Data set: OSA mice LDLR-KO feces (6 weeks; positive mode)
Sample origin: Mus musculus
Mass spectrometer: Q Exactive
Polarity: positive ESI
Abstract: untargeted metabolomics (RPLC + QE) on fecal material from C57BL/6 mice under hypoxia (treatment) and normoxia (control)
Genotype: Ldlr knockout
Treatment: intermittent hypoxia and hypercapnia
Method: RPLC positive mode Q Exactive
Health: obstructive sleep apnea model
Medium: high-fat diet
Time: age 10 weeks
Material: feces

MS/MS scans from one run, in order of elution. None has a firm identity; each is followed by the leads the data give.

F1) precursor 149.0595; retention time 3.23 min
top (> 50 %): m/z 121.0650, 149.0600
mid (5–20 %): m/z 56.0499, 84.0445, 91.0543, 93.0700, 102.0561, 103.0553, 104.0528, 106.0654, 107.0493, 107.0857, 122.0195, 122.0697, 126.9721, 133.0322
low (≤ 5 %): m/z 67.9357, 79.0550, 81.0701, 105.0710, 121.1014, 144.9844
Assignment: C9H9O2+; most likely C9H8O2 as [M+H]+. No structure assigned.
Peaks: 149.0600 C9H9O2+ precursor | 121.0650 C8H9O+ | 107.0493 C7H7O+ | 105.0710 C8H9+ | 103.0553 C8H7+ | 93.0700 C7H9+ | 91.0543 C7H7+ | 79.0550 C6H7+

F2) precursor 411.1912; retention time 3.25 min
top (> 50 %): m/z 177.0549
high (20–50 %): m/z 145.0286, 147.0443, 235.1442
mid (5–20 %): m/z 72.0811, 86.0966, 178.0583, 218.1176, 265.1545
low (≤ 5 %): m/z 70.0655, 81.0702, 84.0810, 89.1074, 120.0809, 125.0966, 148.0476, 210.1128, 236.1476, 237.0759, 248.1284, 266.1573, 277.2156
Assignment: [M+H]+ of C23H26N2O5, probably COc1cc(C=CC(=O)NCCCCNC(=O)C=Cc2ccc(O)cc2)ccc1O.
Chance of each structure for C23H26N2O5 [M+H]+: 70% COc1cc(C=CC(=O)NCCCCNC(=O)C=Cc2ccc(O)cc2)ccc1O | 4% Coumaroyl feruloylputrescine, COc1cc(C=CC(=O)N(CCCCN)C(=O)C=Cc2ccc(O)cc2)ccc1O | 26% none of these
Peaks: 265.1545 C14H21N2O3+ | 235.1442 C13H19N2O2+ from *NCCCCNC(=O)C=Cc1ccc(O)cc1 | 218.1176 C13H16NO2+ from *CCCCNC(=O)C=Cc1ccc(O)cc1 | 177.0549 C10H9O3+ feruloyl acylium | 147.0443 C9H7O2+ coumaroyl acylium | 145.0286 C9H5O2+ | 120.0809 C8H10N+ | 89.1074 C4H13N2+ | 86.0966 C5H12N+ | 72.0811 C4H10N+ | 70.0655 C4H8N+

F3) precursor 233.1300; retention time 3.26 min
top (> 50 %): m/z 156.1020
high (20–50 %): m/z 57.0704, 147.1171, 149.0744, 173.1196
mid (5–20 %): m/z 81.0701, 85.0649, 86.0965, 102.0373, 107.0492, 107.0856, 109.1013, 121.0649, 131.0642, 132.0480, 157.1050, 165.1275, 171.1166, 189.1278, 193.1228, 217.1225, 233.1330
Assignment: Ion formula probably C10H21N2O2S+. This spectrum alone may not be enough to confirm it.
Peaks: 233.1330 C10H21N2O2S+ precursor | 156.1020 C8H14NO2+ | 149.0744 C5H13N2OS+ | 132.0480 C5H10NOS+ | 131.0642 C5H11N2S+ | 121.0649 C8H9O+ | 109.1013 C8H13+ | 107.0856 C8H11+ | 107.0492 C7H7O+ | 102.0373 C4H8NS+ | 86.0965 C5H12N+ | 85.0649 C5H9O+ | 81.0701 C6H9+ | 57.0704 C4H9+

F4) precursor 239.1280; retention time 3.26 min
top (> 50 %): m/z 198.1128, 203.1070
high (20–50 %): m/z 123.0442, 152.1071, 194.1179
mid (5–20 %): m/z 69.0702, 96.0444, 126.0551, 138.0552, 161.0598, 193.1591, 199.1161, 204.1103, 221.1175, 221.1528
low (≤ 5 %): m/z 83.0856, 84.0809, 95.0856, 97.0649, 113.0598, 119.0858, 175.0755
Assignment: Mass differences fit H2O to 221.1175, 2 H2O to 203.1070. Low-mass fragments fit 69.0702 C5H9+.

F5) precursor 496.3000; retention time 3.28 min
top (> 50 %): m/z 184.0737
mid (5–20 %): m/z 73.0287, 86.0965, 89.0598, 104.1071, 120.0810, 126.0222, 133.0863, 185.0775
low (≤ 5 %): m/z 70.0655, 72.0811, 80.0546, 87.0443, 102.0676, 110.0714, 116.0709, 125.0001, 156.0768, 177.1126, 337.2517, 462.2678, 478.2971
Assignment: C23H47NO8P+; most likely C23H46NO8P as [M+H]+. No structure assigned.
Peaks: 337.2517 C17H38O4P+ | 184.0737 C5H15NO4P+ | 133.0863 C6H13O3+ | 125.0001 C2H6O4P+ | 120.0810 C8H10N+ | 104.1071 C5H14NO+ | 89.0598 C4H9O2+ | 86.0965 C5H12N+ | 73.0287 C3H5O2+ | 70.0655 C4H8N+

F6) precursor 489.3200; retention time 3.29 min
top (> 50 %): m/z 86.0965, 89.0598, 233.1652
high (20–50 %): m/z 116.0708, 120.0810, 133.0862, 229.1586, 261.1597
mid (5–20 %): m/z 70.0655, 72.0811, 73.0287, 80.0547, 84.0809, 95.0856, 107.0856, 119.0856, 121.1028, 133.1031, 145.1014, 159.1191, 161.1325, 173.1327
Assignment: Low-mass fragments fit 173.1327 C13H17+, 161.1325 C12H17+, 145.1014 C11H13+, 120.0810 C8H10N+, 119.0856 C9H11+, 116.0708 C5H10NO2+, 107.0856 C8H11+, 95.0856 C7H11+, 89.0598 C4H9O2+, 86.0965 C5H12N+, 84.0809 C5H10N+, 73.0287 C3H5O2+, 72.0811 C4H10N+, 70.0655 C4H8N+. Often a marker: 120.0810 (phenylalanine immonium), 89.0598 (polyethylene glycol unit), 86.0965 (leucine or isoleucine immonium); isomers are possible.

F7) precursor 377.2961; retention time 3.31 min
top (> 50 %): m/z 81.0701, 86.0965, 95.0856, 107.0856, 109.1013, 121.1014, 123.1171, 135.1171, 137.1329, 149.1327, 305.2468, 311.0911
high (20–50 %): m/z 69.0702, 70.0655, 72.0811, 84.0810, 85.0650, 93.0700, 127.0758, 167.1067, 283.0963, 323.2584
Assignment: Low-mass fragments fit 149.1327 C11H17+, 137.1329 C10H17+, 135.1171 C10H15+, 123.1171 C9H15+, 109.1013 C8H13+, 107.0856 C8H11+, 95.0856 C7H11+, 93.0700 C7H9+, 86.0965 C5H12N+, 84.0810 C5H10N+, 81.0701 C6H9+, 72.0811 C4H10N+, 70.0655 C4H8N+, 69.0702 C5H9+. Often a marker: 86.0965 (leucine or isoleucine immonium), 84.0810 (lysine or pipecolate immonium), 70.0655 (proline immonium); isomers are possible.

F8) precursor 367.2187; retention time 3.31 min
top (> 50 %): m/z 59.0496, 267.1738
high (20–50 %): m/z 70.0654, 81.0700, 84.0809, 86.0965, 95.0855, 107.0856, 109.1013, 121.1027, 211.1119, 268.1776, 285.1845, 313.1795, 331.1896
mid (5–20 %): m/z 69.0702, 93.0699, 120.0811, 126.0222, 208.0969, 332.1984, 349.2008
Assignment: Low-mass fragments fit 120.0811 C8H10N+, 109.1013 C8H13+, 107.0856 C8H11+, 95.0855 C7H11+, 93.0699 C7H9+, 86.0965 C5H12N+, 84.0809 C5H10N+, 81.0700 C6H9+, 70.0654 C4H8N+, 69.0702 C5H9+, 59.0496 C3H7O+. Often a marker: 120.0811 (phenylalanine immonium), 86.0965 (leucine or isoleucine immonium), 84.0809 (lysine or pipecolate immonium); isomers are possible.

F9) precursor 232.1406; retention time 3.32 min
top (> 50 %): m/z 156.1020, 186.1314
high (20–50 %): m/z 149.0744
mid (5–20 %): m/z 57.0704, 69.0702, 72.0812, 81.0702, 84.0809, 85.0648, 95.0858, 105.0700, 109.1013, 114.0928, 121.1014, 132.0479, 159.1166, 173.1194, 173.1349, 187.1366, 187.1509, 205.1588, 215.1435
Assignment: Low-mass fragments fit 109.1013 C8H13+, 105.0700 C8H9+, 95.0858 C7H11+, 84.0809 C5H10N+, 81.0702 C6H9+, 72.0812 C4H10N+, 69.0702 C5H9+, 57.0704 C4H9+.

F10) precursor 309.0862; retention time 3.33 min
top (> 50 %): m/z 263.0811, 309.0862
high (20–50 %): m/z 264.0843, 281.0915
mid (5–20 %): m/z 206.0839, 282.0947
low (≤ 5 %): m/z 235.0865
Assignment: [M+H]+ of C17H12N2O4, probably Flazin, O=C(O)c1cc2c([nH]c3ccccc32)c(-c2ccc(CO)o2)n1.
Chance of each structure for C17H12N2O4 [M+H]+: 75% Flazin, O=C(O)c1cc2c([nH]c3ccccc32)c(-c2ccc(CO)o2)n1 | 25% none of these
Peaks: 309.0862 C17H13N2O4+ precursor | 281.0915 C16H13N2O3+ | 263.0811 C16H11N2O2+

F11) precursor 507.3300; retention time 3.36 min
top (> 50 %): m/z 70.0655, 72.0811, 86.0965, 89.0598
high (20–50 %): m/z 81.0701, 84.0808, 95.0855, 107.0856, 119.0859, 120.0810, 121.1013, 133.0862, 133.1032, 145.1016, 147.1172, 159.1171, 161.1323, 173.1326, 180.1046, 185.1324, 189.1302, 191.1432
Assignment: Low-mass fragments fit 173.1326 C13H17+, 161.1323 C12H17+, 159.1171 C12H15+, 147.1172 C11H15+, 145.1016 C11H13+, 120.0810 C8H10N+, 119.0859 C9H11+, 107.0856 C8H11+, 95.0855 C7H11+, 89.0598 C4H9O2+, 86.0965 C5H12N+, 84.0808 C5H10N+, 81.0701 C6H9+, 72.0811 C4H10N+, 70.0655 C4H8N+. Often a marker: 120.0810 (phenylalanine immonium), 89.0598 (polyethylene glycol unit), 86.0965 (leucine or isoleucine immonium); isomers are possible.

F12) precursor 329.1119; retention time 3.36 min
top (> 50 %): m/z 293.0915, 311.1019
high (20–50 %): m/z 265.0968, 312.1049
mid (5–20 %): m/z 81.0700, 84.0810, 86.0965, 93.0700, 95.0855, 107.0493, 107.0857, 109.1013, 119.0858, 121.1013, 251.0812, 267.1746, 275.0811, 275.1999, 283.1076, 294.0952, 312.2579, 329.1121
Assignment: C17H17N2O5+; most likely C17H16N2O5 as [M+H]+. No structure assigned.
Peaks: 329.1121 C17H17N2O5+ precursor | 311.1019 C17H15N2O4+ | 293.0915 C17H13N2O3+ | 283.1076 C16H15N2O3+ | 275.0811 C17H11N2O2+ | 265.0968 C16H13N2O2+ | 251.0812 C15H11N2O2+ | 119.0858 C9H11+ | 107.0857 C8H11+ | 107.0493 C7H7O+ | 95.0855 C7H11+ | 93.0700 C7H9+ | 84.0810 C5H10N+ | 81.0700 C6H9+

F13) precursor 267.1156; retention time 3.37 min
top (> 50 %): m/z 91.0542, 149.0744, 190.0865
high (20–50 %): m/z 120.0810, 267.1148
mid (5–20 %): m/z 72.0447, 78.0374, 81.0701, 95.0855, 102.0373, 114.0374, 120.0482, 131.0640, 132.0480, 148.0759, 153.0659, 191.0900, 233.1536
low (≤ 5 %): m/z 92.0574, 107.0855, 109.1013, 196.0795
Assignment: [M+H]+ of C13H18N2O2S; best candidate, uncertain: 3-[(2-phenylacetyl)amino]-N-(2-sulfanylethyl)propanamide, O=C(CCNC(=O)Cc1ccccc1)NCCS.
Chance of each structure for C13H18N2O2S [M+H]+: 63% 3-[(2-phenylacetyl)amino]-N-(2-sulfanylethyl)propanamide, O=C(CCNC(=O)Cc1ccccc1)NCCS | 37% none of these
Peaks: 267.1148 C13H19N2O2S+ precursor | 196.0795 C10H14NOS+ | 190.0865 C11H12NO2+ | 153.0659 C7H9N2O2+ | 149.0744 C5H13N2OS+ | 148.0759 C9H10NO+ | 132.0480 C5H10NOS+ | 131.0640 C5H11N2S+ | 120.0810 C8H10N+ | 120.0482 C4H10NOS+ | 114.0374 C5H8NS+ | 109.1013 C8H13+ | 107.0855 C8H11+ | 102.0373 C4H8NS+ | 95.0855 C7H11+ | 91.0542 C7H7+ | 81.0701 C6H9+ | 78.0374 C2H8NS+ | 72.0447 C3H6NO+

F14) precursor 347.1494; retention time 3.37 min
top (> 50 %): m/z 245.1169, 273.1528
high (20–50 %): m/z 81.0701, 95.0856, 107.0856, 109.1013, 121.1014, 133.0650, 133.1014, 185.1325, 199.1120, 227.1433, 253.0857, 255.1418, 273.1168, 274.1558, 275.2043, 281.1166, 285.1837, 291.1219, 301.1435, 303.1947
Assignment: Mass differences fit CH2O2 to 301.1435. Low-mass fragments fit 133.1014 C10H13+, 109.1013 C8H13+, 107.0856 C8H11+, 95.0856 C7H11+, 81.0701 C6H9+.

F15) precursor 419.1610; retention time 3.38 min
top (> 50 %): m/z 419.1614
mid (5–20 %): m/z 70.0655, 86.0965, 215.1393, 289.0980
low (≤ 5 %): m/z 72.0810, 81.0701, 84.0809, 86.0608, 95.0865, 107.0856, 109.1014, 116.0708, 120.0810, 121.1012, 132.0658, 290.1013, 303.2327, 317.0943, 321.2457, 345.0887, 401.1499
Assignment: C19H28N2NaO5S+; most likely C19H28N2O5S as [M+Na]+. No structure assigned. This ion alone may not settle the call.
Peaks: 419.1614 C19H28N2NaO5S+ precursor | 401.1499 C19H26N2NaO4S+ | 345.0887 C15H18N2NaO4S+ | 289.0980 C13H18N2NaO2S+ | 132.0658 C5H10NO3+ | 120.0810 C8H10N+ | 116.0708 C5H10NO2+ | 109.1014 C8H13+ | 107.0856 C8H11+ | 95.0865 C7H11+ | 86.0965 C5H12N+ | 86.0608 C4H8NO+ | 84.0809 C5H10N+ | 81.0701 C6H9+ | 72.0810 C4H10N+ | 70.0655 C4H8N+

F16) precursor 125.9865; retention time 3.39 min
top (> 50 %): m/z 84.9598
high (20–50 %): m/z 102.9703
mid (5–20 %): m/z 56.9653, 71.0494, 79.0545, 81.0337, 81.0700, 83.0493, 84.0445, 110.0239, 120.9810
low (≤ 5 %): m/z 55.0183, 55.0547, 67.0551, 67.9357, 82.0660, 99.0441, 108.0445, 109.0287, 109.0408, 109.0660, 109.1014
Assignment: Reads as calcium adduct ion (CaC3H4NO2+).

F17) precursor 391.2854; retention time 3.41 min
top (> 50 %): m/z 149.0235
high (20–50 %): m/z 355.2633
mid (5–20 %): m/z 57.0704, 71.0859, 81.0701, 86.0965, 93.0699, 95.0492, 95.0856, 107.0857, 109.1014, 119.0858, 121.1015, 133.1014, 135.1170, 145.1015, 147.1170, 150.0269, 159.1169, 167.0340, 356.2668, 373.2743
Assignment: Mass differences fit H2O to 373.2743, 2 H2O to 355.2633. Low-mass fragments fit 159.1169 C12H15+, 147.1170 C11H15+, 145.1015 C11H13+, 135.1170 C10H15+, 133.1014 C10H13+, 119.0858 C9H11+, 109.1014 C8H13+, 107.0857 C8H11+, 95.0856 C7H11+, 93.0699 C7H9+, 86.0965 C5H12N+, 81.0701 C6H9+, 71.0859 C5H11+, 57.0704 C4H9+.

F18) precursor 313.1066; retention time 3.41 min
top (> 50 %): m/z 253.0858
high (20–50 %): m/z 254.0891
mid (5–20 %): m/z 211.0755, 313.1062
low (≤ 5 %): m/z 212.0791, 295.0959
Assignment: Ion formula probably C18H17O5+.
Chance of each structure for C18H16O5 [M+H]+: 26% Combretastatin D-1, O=C1CCc2ccc(O)c(c2)Oc2ccc(cc2)C2OC2CO1 | 4% O=C1CCc2ccc(O)c(c2)Oc2cccc(c2)C2OC2CO1 | 70% none of these
Peaks: 313.1062 C18H17O5+ precursor | 253.0858 C16H13O3+ | 211.0755 C14H11O2+

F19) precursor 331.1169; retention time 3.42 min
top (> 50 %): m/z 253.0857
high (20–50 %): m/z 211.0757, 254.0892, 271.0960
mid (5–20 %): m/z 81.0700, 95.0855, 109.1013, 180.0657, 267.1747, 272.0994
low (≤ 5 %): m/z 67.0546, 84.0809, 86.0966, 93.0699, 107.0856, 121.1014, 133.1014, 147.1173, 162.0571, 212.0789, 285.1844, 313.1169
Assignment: C18H19O6+; most likely C18H18O6 as [M+H]+. No structure assigned.
Chance of each structure for C18H18O6 [M+H]+: 30% O=C(O)CCc1ccc(O)c(-c2cc(CCC(=O)O)ccc2O)c1 | 22% O=C(O)CCc1ccc(Oc2cc(CCC(=O)O)ccc2O)cc1 | 48% none of these
Peaks: 271.0960 C16H15O4+ | 253.0857 C16H13O3+ | 211.0757 C14H11O2+ | 109.1013 C8H13+ | 107.0856 C8H11+ | 95.0855 C7H11+ | 93.0699 C7H9+ | 81.0700 C6H9+

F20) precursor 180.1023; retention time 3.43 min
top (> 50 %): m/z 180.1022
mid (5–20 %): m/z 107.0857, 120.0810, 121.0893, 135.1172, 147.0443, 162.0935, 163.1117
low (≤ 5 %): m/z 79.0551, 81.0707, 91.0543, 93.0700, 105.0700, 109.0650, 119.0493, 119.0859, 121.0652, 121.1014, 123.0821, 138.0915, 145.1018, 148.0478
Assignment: C10H14NO2+; most likely C10H13NO2 as [M+H]+. No structure assigned.
Peaks: 180.1022 C10H14NO2+ precursor | 138.0915 C8H12NO+ | 121.0652 C8H9O+ | 120.0810 C8H10N+ | 119.0859 C9H11+ | 119.0493 C8H7O+ | 109.0650 C7H9O+ | 107.0857 C8H11+ | 105.0700 C8H9+ | 93.0700 C7H9+ | 91.0543 C7H7+ | 81.0707 C6H9+ | 79.0551 C6H7+

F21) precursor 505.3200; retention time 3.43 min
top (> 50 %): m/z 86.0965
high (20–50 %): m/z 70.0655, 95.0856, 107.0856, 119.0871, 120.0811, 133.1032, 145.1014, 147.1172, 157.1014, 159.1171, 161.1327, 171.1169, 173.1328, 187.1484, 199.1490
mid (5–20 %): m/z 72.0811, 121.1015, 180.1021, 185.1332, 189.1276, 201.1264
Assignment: Low-mass fragments fit 173.1328 C13H17+, 171.1169 C13H15+, 161.1327 C12H17+, 159.1171 C12H15+, 157.1014 C12H13+, 147.1172 C11H15+, 145.1014 C11H13+, 120.0811 C8H10N+, 107.0856 C8H11+, 95.0856 C7H11+, 86.0965 C5H12N+, 72.0811 C4H10N+, 70.0655 C4H8N+. Often a marker: 120.0811 (phenylalanine immonium), 86.0965 (leucine or isoleucine immonium), 70.0655 (proline immonium); isomers are possible.

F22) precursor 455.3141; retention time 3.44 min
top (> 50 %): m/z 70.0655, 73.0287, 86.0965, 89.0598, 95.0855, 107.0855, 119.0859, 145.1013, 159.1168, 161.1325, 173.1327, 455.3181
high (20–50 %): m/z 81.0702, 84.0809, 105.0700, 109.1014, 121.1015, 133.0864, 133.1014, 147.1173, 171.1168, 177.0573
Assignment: Low-mass fragments fit 173.1327 C13H17+, 171.1168 C13H15+, 161.1325 C12H17+, 159.1168 C12H15+, 147.1173 C11H15+, 145.1013 C11H13+, 133.1014 C10H13+, 119.0859 C9H11+, 109.1014 C8H13+, 107.0855 C8H11+, 105.0700 C8H9+, 95.0855 C7H11+, 89.0598 C4H9O2+, 86.0965 C5H12N+, 84.0809 C5H10N+, 81.0702 C6H9+, 73.0287 C3H5O2+, 70.0655 C4H8N+. Often a marker: 89.0598 (polyethylene glycol unit), 86.0965 (leucine or isoleucine immonium), 84.0809 (lysine or pipecolate immonium); isomers are possible.
